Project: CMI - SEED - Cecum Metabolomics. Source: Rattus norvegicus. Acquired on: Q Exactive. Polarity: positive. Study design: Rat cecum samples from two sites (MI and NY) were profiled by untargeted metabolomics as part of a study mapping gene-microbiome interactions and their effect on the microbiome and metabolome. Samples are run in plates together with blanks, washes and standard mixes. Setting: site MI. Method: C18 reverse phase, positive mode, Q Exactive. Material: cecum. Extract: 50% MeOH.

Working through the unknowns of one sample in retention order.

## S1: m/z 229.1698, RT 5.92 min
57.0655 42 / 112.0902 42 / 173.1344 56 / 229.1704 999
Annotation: Ion formula C15H21N2+; adduct and structure open. This scan alone may not settle the call.

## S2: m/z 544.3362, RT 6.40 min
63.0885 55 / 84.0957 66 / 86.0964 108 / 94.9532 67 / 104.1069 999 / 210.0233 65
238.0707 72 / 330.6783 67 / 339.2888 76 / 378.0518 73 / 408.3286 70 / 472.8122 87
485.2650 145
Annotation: Likely formula C26H52NO7P ([M+Na]+, ion C26H52NNaO7P+). Likely class: Glycerophospholipids. Estimated probability 0.79.
Peaks:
- 86.0964 = C5H12N+
- 94.9532 = O4P+
- 104.1069 = C5H14NO+
- 339.2888 = C21H39O3+
- 485.2650 = C23H43NaO7P+ (loss of C3H9N)

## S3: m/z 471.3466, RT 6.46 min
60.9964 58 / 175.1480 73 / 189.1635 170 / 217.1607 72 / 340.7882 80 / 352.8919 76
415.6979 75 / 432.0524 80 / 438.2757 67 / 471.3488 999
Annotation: Likely formula C30H46O4 ([M+H]+, ion C30H47O4+).

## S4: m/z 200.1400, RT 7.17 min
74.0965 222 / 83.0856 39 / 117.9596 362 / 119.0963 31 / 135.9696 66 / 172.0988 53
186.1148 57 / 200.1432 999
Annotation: By mass alone: 83.0856 C6H11+, 74.0965 C4H12N+.

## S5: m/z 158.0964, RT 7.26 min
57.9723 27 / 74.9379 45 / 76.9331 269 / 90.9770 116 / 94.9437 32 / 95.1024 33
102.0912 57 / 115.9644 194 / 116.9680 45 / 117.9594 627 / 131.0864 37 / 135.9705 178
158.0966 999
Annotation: Reads as inorganic or metal-containing ion. Estimated probability 0.80.

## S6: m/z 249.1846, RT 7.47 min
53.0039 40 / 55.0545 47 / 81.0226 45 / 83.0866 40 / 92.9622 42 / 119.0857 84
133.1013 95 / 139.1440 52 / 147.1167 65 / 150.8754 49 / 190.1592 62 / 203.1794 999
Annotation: Likely formula C16H24O2 ([M+H]+, ion C16H25O2+). Estimated probability 0.76.
Peaks:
- 55.0545 = C4H7+
- 119.0857 = C9H11+
- 133.1013 = C10H13+
- 147.1167 = C11H15+
- 203.1794 = C15H23+ (loss of CH2O2)

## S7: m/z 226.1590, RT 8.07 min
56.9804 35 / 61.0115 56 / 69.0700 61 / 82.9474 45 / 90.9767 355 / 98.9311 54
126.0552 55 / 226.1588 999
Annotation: By mass alone: 69.0700 C5H9+.

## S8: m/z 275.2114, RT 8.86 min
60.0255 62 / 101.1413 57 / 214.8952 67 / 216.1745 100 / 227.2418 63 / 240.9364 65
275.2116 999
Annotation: Likely formula C17H26N2O ([M+H]+, ion C17H27N2O+).
